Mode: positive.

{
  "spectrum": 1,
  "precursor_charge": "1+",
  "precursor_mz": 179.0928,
  "peaks": [[137.0822, 999, "C6H9N4+ loss of C2H2O"], [95.0609, 234, "C5H7N2+ loss of C3H4N2O"], [179.0927, 207, "precursor"], [138.1024, 179], [136.0870, 148, "C7H10N3+ loss of HNCO"], [110.0716, 136, "C5H8N3+ loss of C3H3NO"], [112.0874, 91, "C5H10N3+ loss of C3HNO"], [122.0714, 91, "C6H8N3+ loss of C2H3NO"], [97.0765, 88, "C5H9N2+ loss of C3H2N2O"], [116.9722, 86], [139.0977, 84], [96.0560, 78, "C4H6N3+ loss of C4H5NO"], [138.0862, 73], [161.0821, 73, "C8H9N4+ loss of H2O"], [162.1023, 72], [139.0614, 69, "C5H7N4O+ loss of C3H4"], [81.0453, 67, "C4H5N2+ loss of C4H6N2O"], [111.0919, 65, "C6H11N2+ loss of C2N2O"], [120.0560, 58, "C6H6N3+ loss of C2H5NO"], [138.0672, 51, "C6H8N3O+ loss of C2H3N"], [137.1053, 47], [109.0763, 47, "C6H9N2+ loss of C2H2N2O"]]
}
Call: Likely formula C8H10N4O ([M+H]+, ion C8H11N4O+). Estimated probability 0.84. Retention 7.0 min.

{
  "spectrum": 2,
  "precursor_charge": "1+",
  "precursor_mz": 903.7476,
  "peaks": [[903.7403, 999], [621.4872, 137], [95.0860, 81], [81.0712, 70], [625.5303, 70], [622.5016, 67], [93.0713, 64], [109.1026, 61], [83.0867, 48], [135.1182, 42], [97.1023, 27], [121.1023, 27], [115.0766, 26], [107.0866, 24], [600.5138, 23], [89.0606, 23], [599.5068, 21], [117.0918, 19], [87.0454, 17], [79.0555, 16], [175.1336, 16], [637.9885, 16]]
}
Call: Best ion formula, uncertain: C59H99O6+. This scan alone may not settle the call. Retention 7.0 min.

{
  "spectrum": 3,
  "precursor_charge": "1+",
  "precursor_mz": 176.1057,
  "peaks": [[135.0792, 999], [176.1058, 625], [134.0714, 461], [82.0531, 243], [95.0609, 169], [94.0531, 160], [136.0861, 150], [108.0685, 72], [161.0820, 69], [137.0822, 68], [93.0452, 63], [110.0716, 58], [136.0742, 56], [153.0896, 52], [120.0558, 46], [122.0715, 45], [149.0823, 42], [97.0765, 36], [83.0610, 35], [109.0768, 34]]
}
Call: Low-mass fragments fit 137.0822 C6H9N4+, 134.0714 C7H8N3+, 110.0716 C5H8N3+. Retention 7.1 min.

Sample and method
Listed for the study as a whole: Homo sapiens, environmental samples
Instrument: Orbitrap (Q-Exactive)
Preparation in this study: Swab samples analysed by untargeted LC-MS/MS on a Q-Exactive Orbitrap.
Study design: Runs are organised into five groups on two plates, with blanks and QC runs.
Run details: material: swab
Accession: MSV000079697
